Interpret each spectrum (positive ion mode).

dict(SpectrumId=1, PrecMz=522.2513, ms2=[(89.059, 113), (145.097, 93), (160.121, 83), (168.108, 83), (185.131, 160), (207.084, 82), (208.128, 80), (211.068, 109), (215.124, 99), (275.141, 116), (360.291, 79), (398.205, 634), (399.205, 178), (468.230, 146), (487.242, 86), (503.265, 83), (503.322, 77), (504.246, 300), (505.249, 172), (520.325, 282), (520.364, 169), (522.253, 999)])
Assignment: Fragments with one fitting formula: 145.097 C6H13N2O2+, 89.059 C4H9O2+. No formula scored well. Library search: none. Elutes at 4.4 min.

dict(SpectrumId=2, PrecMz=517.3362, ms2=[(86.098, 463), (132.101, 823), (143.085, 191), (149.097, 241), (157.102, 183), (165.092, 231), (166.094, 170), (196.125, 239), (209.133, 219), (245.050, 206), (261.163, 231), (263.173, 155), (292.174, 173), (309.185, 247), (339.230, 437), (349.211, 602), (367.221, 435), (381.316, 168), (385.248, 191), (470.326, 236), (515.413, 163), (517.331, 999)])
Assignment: Fragments with one fitting formula: 143.085 C11H11+. No formula scored well. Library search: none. Elutes at 4.6 min.

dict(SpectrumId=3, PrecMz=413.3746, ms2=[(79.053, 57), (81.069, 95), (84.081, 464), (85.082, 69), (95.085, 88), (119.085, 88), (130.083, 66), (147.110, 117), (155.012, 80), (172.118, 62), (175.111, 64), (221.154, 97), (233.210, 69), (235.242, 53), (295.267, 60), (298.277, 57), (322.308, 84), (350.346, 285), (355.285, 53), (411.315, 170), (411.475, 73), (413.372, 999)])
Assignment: Best ion formula, uncertain: C24H49N2O3+. Elutes at 7.3 min.

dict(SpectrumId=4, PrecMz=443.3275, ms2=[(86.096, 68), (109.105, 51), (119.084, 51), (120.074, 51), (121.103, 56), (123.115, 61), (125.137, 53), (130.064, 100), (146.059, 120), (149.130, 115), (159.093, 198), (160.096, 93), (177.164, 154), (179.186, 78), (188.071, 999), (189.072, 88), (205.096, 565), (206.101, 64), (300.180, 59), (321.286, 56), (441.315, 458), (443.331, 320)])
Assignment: [M+H]+ of C27H42N2O3; probably C16:0 N-Acyl Tryptophan, CCCCCCCCCCCCCCCC(=O)NC(Cc1c[nH]c2ccccc12)C(=O)O or a near isomer. Class: Carboxylic acids and derivatives. Estimated probability 0.74. Elutes at 7.3 min.
Peak formulas, by exact mass: 86.096 = C5H12N+; 130.064 = C9H8N+; 177.164 = C13H21+; 188.071 = C11H10NO2+; 205.096 = C11H13N2O2+
Candidates for C27H42N2O3 [M+H]+, with the chance of each: C16:0 N-Acyl Tryptophan, CCCCCCCCCCCCCCCC(=O)NC(Cc1c[nH]c2ccccc12)C(=O)O 0.23; none of these 0.77

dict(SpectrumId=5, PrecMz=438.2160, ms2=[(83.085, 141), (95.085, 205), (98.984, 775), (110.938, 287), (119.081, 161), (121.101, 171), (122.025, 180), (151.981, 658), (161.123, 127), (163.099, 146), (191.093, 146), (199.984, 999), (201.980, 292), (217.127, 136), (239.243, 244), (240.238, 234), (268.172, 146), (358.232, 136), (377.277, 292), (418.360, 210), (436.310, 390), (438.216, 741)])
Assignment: Fragments with one fitting formula: 121.101 C9H13+, 119.081 C4H11N2O2+, 95.085 C7H11+, 83.085 C6H11+. No formula scored well. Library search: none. Elutes at 7.7 min.

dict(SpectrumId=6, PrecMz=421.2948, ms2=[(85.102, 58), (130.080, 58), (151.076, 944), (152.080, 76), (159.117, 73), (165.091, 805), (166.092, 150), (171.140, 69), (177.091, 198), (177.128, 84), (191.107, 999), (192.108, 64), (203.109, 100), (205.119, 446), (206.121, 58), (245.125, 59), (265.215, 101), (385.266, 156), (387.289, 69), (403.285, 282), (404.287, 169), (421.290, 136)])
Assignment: Best ion formula, uncertain: C25H41O5+. Another ion of the same compound would help confirm this. Estimated probability 0.77. Elutes at 5.5 min.
Peak formulas, by exact mass: 151.076 = C9H11O2+; 159.117 = C12H15+; 165.091 = C10H13O2+; 177.091 = C11H13O2+; 177.128 = C12H17O+; 191.107 = C12H15O2+; 265.215 = C17H29O2+ (loss of C8H12O3); 403.285 = C25H39O4+ (loss of H2O); 421.290 = C25H41O5+ (precursor)

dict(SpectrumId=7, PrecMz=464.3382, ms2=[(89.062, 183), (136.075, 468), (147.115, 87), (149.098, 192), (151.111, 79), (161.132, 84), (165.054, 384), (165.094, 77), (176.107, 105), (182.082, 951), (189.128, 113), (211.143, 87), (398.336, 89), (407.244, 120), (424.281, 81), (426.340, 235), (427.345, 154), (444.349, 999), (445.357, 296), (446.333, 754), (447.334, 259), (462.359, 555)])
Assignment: Ion formula C27H46NO5+; adduct and structure open. A better scan would help confirm this. Elutes at 6.0 min.

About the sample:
Sample origin: Homo sapiens
MS platform: maXis impact HD
Study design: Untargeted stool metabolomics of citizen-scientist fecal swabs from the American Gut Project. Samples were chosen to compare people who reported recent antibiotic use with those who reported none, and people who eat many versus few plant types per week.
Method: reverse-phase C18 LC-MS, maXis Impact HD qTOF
Extract: 90% ethanol-water
Material: stool (fecal swab)
Title: American Gut Phase 1 - Metabolomics
